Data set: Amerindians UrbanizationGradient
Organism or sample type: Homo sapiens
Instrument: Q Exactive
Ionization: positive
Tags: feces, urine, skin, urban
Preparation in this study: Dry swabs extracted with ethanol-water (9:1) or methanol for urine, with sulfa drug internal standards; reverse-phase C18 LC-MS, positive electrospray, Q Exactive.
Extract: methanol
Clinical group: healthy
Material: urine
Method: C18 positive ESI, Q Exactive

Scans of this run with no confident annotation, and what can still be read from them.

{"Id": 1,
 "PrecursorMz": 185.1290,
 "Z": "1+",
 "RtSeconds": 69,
 "peaks": [[126.0914, 1.000, "C7H12NO+ (C2H5NO lost)"], [125.1074, 0.257, "C7H13N2+ (C2H4O2 lost)"], [185.1287, 0.193, "precursor"], [143.1180, 0.137, "C7H15N2O+ (C2H2O lost)"], [84.9598, 0.120], [110.9900, 0.106], [83.0857, 0.072, "C6H11+ (C3H6N2O2 lost)"], [109.0285, 0.071], [100.0757, 0.067, "C5H10NO+ (C4H7NO lost)"], [98.0601, 0.066, "C5H8NO+ (C4H9NO lost)"], [109.0649, 0.052, "C7H9O+ (C2H8N2O lost)"], [139.0754, 0.048, "C8H11O2+ (CH6N2 lost)"]]}
[M+H]+ of C9H16N2O2; best candidate, uncertain: N-[3-(2-oxopyrrolidin-1-yl)propyl]acetamide, CC(=O)NCCCN1CCCC1=O. Estimated probability 0.51.
Candidates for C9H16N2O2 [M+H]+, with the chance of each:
- N-[3-(2-oxopyrrolidin-1-yl)propyl]acetamide, CC(=O)NCCCN1CCCC1=O: 51%
- something else: 49%

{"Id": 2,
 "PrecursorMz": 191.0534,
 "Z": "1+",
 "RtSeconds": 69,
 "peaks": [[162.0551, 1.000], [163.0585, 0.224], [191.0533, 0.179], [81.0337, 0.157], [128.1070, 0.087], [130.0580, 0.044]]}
[M+H]+ of C10H7NO3, probably Kynurenic acid, O=C(O)c1cc(=O)c2ccccc2[nH]1. The selected precursor is its M+1 isotope peak. Estimated probability 0.72.

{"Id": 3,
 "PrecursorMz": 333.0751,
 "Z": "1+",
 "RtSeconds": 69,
 "peaks": [[169.0068, 1.000, "C6H5N2O2S+ (C6H12O5 lost)"], [141.0117, 0.688, "C5H5N2OS+ (C7H12O6 lost)"], [201.0330, 0.570, "C7H9N2O3S+ (piece *n1cc(CC(=O)OC)c(=O)[nH]c1=S)"], [287.9848, 0.243], [187.1079, 0.227, "C8H15N2O3+ (C4H2O4S lost)"], [224.0234, 0.212, "C6H10NO6S+ (C6H7NO lost)"], [72.0812, 0.117, "C4H10N+"], [215.1391, 0.107], [158.9966, 0.089, "C2H7O6S+ (C10H10N2O lost)"], [86.0966, 0.078, "C5H12N+"], [305.9946, 0.072], [156.1022, 0.062, "C8H14NO2+ (C4H3NO5S lost)"], [162.9915, 0.053], [177.0073, 0.052], [242.0327, 0.048, "C6H12NO7S+ (C6H5N lost)"], [206.0128, 0.046, "C6H8NO5S+ (C6H9NO2 lost)"], [178.0177, 0.046, "C5H8NO4S+ (C7H9NO3 lost)"], [215.1041, 0.046], [173.0928, 0.044, "C7H13N2O3+ (C5H4O4S lost)"], [157.0499, 0.043, "C7H9O4+ (C5H8N2O3S lost)"], [144.9807, 0.042, "CH5O6S+ (C11H12N2O lost)"], [205.0029, 0.042]]}
[M+H]+ of C12H16N2O7S, probably COC(=O)Cc1cn(C2OC(CO)C(O)C2O)c(=S)[nH]c1=O. Estimated probability 0.70.
Candidates, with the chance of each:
- COC(=O)Cc1cn(C2OC(CO)C(O)C2O)c(=S)[nH]c1=O as [M+H]+: 70%
- COC(=O)CSc1[nH]c(=O)cc[n+]1C1OC(CO)C(O)C1O as [M+H]+: 4%
- something else: 26%

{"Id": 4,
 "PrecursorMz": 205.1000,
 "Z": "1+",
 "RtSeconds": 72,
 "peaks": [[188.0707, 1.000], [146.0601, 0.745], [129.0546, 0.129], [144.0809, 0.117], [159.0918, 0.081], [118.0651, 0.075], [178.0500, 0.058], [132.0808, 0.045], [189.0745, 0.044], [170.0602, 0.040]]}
No confident match or formula.

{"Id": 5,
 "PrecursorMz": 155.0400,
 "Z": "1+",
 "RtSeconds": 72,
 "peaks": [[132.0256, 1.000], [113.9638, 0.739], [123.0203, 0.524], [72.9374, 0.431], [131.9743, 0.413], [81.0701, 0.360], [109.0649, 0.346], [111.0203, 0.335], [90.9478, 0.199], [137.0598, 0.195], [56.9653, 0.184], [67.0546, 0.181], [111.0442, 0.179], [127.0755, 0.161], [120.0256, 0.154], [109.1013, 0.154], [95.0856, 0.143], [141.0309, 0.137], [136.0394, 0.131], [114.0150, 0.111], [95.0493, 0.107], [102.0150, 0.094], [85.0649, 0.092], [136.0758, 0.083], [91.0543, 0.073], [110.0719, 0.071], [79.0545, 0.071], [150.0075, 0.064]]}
By mass alone: 109.0649 C7H9O+, 95.0493 C6H7O+, 91.0543 C7H7+, 81.0701 C6H9+, 79.0545 C6H7+.

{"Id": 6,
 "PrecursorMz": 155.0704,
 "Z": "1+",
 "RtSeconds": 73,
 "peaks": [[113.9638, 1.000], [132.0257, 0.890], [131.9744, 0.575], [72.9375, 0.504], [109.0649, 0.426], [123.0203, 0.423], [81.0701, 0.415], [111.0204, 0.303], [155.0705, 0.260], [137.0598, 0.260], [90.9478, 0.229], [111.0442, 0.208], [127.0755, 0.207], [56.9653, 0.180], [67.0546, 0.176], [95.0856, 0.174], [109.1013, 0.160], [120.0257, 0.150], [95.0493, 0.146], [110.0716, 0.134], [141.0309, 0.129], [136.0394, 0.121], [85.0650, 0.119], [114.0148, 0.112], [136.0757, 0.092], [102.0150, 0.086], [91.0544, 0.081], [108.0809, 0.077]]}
C8H11O3+; most likely C8H10O3 as [M+H]+. No structure assigned. Some main peaks are unassigned, so the spectrum may be mixed.

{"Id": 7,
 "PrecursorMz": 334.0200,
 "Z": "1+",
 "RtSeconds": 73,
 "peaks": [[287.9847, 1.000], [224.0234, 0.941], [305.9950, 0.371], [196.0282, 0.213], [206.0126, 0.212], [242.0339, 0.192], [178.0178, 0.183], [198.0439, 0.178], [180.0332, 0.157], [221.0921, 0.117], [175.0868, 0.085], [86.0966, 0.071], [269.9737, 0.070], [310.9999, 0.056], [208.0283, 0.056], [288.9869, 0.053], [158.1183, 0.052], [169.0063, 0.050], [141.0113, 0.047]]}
By mass alone: 86.0966 C5H12N+.

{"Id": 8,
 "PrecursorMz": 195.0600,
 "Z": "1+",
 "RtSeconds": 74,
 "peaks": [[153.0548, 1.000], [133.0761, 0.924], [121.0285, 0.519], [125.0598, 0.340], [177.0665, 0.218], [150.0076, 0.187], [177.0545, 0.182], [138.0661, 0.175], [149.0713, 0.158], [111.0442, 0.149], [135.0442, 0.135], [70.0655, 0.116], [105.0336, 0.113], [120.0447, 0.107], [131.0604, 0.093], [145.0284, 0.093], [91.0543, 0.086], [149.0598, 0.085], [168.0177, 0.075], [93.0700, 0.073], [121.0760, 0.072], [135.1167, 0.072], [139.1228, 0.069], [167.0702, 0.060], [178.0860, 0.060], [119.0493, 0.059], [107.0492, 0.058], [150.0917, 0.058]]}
By mass alone: 133.0761 C8H9N2+, 131.0604 C8H7N2+, 121.0760 C7H9N2+, 107.0492 C7H7O+, 93.0700 C7H9+, 91.0543 C7H7+, 70.0655 C4H8N+.

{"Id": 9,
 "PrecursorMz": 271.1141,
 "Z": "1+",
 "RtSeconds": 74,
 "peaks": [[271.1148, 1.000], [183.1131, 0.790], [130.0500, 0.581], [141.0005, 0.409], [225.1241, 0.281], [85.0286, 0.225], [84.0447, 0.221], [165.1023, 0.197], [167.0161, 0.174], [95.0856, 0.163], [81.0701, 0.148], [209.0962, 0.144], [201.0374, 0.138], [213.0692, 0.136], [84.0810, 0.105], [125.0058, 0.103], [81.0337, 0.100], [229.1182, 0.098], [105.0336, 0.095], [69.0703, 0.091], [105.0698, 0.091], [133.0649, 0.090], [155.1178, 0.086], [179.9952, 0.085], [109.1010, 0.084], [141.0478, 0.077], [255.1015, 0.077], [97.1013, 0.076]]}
By mass alone: 109.1010 C8H13+, 105.0698 C8H9+, 97.1013 C7H13+, 95.0856 C7H11+, 85.0286 C4H5O2+, 81.0701 C6H9+, 81.0337 C5H5O+, 69.0703 C5H9+.

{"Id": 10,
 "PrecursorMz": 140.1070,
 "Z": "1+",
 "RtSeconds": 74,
 "peaks": [[95.0856, 1.000, "C7H11+ (CH3NO lost)"], [140.1071, 0.945, "precursor"], [116.9660, 0.831], [98.0601, 0.654, "C5H8NO+ (C3H6 lost)"], [81.0701, 0.569, "C6H9+ (C2H5NO lost)"], [56.9653, 0.406], [71.0495, 0.383, "C4H7O+ (C4H7N lost)"], [108.0808, 0.379, "C7H10N+ (CH4O lost)"], [67.0547, 0.331, "C5H7+ (C3H7NO lost)"], [97.0649, 0.313, "C6H9O+ (C2H5N lost)"], [95.0128, 0.245], [95.0493, 0.238, "C6H7O+ (C2H7N lost)"], [123.0805, 0.186, "C8H11O+ (NH3 lost)"], [99.0806, 0.184, "C6H11O+ (C2H3N lost)"], [93.0700, 0.143, "C7H9+ (CH5NO lost)"], [98.9842, 0.110], [80.9454, 0.109], [99.0442, 0.102], [55.0548, 0.100, "C4H7+ (C4H7NO lost)"], [69.0703, 0.089, "C5H9+ (C3H5NO lost)"], [79.0544, 0.087, "C6H7+ (C2H7NO lost)"], [109.0287, 0.083], [100.0244, 0.082], [113.0597, 0.075], [83.0493, 0.073, "C5H7O+ (C3H7N lost)"], [112.0760, 0.069, "C6H10NO+ (C2H4 lost)"], [117.9662, 0.067], [57.0340, 0.067, "C3H5O+ (C5H9N lost)"]]}
C8H14NO+; most likely C8H13NO as [M+H]+. No structure assigned. Estimated probability 0.73.

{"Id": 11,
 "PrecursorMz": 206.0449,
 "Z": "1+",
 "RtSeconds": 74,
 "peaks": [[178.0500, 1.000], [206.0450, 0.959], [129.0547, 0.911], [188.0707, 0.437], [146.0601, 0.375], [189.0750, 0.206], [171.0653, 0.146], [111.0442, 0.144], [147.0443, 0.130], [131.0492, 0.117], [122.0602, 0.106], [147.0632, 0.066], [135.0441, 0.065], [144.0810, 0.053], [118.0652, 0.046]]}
The ion is C10H8NO4+.

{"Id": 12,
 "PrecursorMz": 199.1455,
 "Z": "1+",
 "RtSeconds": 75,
 "peaks": [[140.1071, 1.000, "C8H14NO+ (C2H5NO lost)"], [199.1444, 0.557, "precursor"], [157.1338, 0.402, "C8H17N2O+ (C2H2O lost)"], [135.0806, 0.337, "C9H11O+ (CH8N2O lost)"], [153.0912, 0.235, "C9H13O2+ (CH6N2 lost)"], [74.0967, 0.222, "C4H12N+ (C6H7NO2 lost)"], [181.0859, 0.214], [93.0700, 0.209, "C7H9+ (C3H10N2O2 lost)"], [163.0756, 0.184], [140.0469, 0.184], [180.1017, 0.132], [98.0601, 0.132, "C5H8NO+ (C5H11NO lost)"], [128.9508, 0.121], [146.9613, 0.120], [135.0917, 0.116, "C8H11N2+ (C2H8O2 lost)"], [153.0550, 0.114], [107.0855, 0.113, "C8H11+ (C2H8N2O2 lost)"], [153.1389, 0.113, "C9H17N2+ (CH2O2 lost)"], [181.0499, 0.103], [95.0492, 0.101, "C6H7O+ (C4H12N2O lost)"], [154.0861, 0.097, "C8H12NO2+ (C2H7N lost)"], [139.0755, 0.090, "C8H11O2+ (C2H8N2 lost)"], [137.0597, 0.086], [109.0647, 0.080, "C7H9O+ (C3H10N2O lost)"], [139.1227, 0.080, "C8H15N2+ (C2H4O2 lost)"], [121.0648, 0.079, "C8H9O+ (C2H10N2O lost)"], [81.0701, 0.076, "C6H9+ (C4H10N2O2 lost)"], [117.0699, 0.075, "C9H9+ (CH10N2O2 lost)"]]}
C10H19N2O2+; most likely C10H18N2O2 as [M+H]+. No structure assigned. Estimated probability 0.82.

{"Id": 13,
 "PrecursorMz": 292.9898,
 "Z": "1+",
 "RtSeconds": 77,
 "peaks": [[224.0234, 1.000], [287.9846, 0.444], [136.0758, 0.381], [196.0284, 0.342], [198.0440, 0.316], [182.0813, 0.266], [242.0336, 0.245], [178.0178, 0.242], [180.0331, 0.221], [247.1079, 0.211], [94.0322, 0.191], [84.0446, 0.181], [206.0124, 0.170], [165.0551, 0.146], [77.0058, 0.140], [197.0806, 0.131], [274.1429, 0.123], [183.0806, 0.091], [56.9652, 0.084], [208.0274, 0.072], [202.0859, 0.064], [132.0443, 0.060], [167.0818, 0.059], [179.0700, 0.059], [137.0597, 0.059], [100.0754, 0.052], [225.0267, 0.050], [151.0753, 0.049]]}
Likely calcium adduct ion: CaC10H9N2O4S+. Estimated probability 0.65.

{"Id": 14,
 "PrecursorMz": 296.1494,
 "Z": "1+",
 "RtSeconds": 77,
 "peaks": [[85.0286, 1.000, "C4H5O2+"], [296.1488, 0.463, "precursor"], [120.0809, 0.176, "C8H10N+ (C7H12O5 lost)"], [60.0813, 0.112, "C3H10N+"], [107.0492, 0.107, "C7H7O+ (C8H15NO4 lost)"], [237.0761, 0.100, "C12H13O5+ (C3H9N lost)"], [166.0863, 0.084, "C9H12NO2+ (C6H10O3 lost)"], [84.0446, 0.043, "C4H6NO+"], [81.0337, 0.043, "C5H5O+"]]}
C15H22NO5+; most likely C15H21NO5 as [M+H]+. No structure assigned. Estimated probability 0.75.
Candidates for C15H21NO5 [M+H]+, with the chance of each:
- 4-hydroxyphenylacetoylcarnitine, C[N+](C)(C)CC(CC(=O)[O-])OC(=O)Cc1ccc(O)cc1: 25%
- C[N+](C)(C)CC(CC(=O)[O-])OC(=O)Cc1cccc(O)c1 (in silico): 3%
- something else: 72%

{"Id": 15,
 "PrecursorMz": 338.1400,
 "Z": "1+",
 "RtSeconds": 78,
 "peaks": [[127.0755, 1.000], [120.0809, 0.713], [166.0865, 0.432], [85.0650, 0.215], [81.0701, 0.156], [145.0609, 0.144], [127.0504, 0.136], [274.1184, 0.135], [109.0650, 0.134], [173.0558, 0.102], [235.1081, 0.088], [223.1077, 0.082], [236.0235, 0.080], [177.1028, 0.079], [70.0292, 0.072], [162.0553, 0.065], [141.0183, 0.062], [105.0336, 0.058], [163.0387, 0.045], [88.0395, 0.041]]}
By mass alone: 173.0558 C6H9N2O4+, 145.0609 C5H9N2O3+, 127.0755 C7H11O2+, 127.0504 C5H7N2O2+, 120.0809 C8H10N+, 109.0650 C7H9O+, 85.0650 C5H9O+, 81.0701 C6H9+, 70.0292 C3H4NO+. Commonly read as 120.0809 (phenylalanine immonium), though other structures fit.

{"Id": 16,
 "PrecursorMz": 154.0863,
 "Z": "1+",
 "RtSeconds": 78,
 "peaks": [[113.9638, 1.000], [154.0863, 0.744, "precursor"], [131.9743, 0.542], [72.9374, 0.502], [109.0649, 0.352, "C7H9O+ (CH3NO lost)"], [108.0809, 0.342, "C7H10N+ (CH2O2 lost)"], [136.0395, 0.336], [81.0701, 0.329, "C6H9+ (C2H3NO2 lost)"], [111.0442, 0.269, "C6H7O2+ (C2H5N lost)"], [136.0757, 0.267, "C8H10NO+ (H2O lost)"], [93.0700, 0.249, "C7H9+ (CH3NO2 lost)"], [90.9478, 0.234], [137.0598, 0.233, "C8H9O2+ (NH3 lost)"], [107.0493, 0.203, "C7H7O+ (CH5NO lost)"], [124.0757, 0.195, "C7H10NO+ (CH2O lost)"], [127.0754, 0.188, "C7H11O2+ (HCN lost)"], [79.0545, 0.157, "C6H7+ (C2H5NO2 lost)"], [107.0856, 0.150], [126.0914, 0.148, "C7H12NO+ (CO lost)"], [95.0492, 0.147, "C6H7O+ (C2H5NO lost)"], [56.9653, 0.133], [125.0598, 0.131, "C7H9O2+ (CH3N lost)"], [109.1014, 0.130], [125.0710, 0.128], [67.0546, 0.122, "C5H7+ (C3H5NO2 lost)"], [95.0856, 0.109, "C7H11+ (CHNO2 lost)"], [91.0543, 0.107, "C7H7+ (CH5NO2 lost)"], [150.0078, 0.100]]}
Tentative composition C8H12NO2+. Estimated probability 0.86.

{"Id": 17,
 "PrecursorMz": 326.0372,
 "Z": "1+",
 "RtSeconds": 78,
 "peaks": [[326.0377, 1.000, "precursor"], [308.0267, 0.803, "C11H10N5O2S2+ (H2O lost)"], [233.0367, 0.506, "C9H7N5OS+•"], [103.0754, 0.503], [261.0315, 0.458, "C10H7N5O2S+•"], [85.0286, 0.448, "C4H5O2+"], [141.0184, 0.425], [150.0549, 0.387, "C8H8NO2+ (C3H4N4OS2 lost)"], [132.0446, 0.260, "C8H6NO+ (C3H6N4O2S2 lost)"], [165.0548, 0.246], [85.0650, 0.237, "C5H9O+"], [246.0444, 0.230, "C10H8N5OS+ (CH4O2S lost)"], [260.0234, 0.217, "C10H6N5O2S+ (CH6OS lost)"], [149.0575, 0.188], [295.0193, 0.143, "C10H9N5O2S2+•"], [232.0290, 0.143, "C9H6N5OS+ (C2H6O2S lost)"], [279.9949, 0.113, "C9H6N5O2S2+ (C2H6O lost)"], [60.0812, 0.088], [193.9904, 0.088], [279.0237, 0.086, "C10H9N5OS2+•"], [217.0065, 0.079], [278.9849, 0.078], [205.9904, 0.078], [59.0497, 0.073, "C3H7O+"], [137.0597, 0.071, "C8H9O2+ (C3H3N5OS2 lost)"], [280.0312, 0.066, "C10H10N5OS2+ (CH2O2 lost)"], [151.0392, 0.065, "C8H7O3+ (C3H5N5S2 lost)"], [199.0271, 0.063]]}
[M+H]+ of C11H11N5O3S2, probably Urothion, CSc1c(C(O)CO)sc2nc3nc(N)[nH]c(=O)c3nc12. Estimated probability 0.74.
Candidates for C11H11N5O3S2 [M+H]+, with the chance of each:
- Urothion, CSc1c(C(O)CO)sc2nc3nc(N)[nH]c(=O)c3nc12: 74%
- something else: 26%

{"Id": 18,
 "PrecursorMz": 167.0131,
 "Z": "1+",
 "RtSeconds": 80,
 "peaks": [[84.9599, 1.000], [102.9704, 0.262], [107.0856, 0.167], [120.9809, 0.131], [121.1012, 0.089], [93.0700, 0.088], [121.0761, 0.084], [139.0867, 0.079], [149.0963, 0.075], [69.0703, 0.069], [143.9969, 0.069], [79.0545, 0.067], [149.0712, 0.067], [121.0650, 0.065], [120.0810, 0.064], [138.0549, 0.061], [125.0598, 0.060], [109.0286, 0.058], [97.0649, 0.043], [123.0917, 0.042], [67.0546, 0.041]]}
Likely calcium adduct ion: CaC5H7N2O2+. This scan alone may not settle the call. Estimated probability 0.87.

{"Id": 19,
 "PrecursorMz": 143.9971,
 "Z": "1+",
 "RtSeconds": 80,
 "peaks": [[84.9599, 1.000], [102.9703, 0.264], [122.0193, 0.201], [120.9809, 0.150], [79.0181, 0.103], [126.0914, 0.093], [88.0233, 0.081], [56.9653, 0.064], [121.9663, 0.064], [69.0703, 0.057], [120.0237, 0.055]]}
Reads as inorganic or metal-containing ion. Estimated probability 0.80.
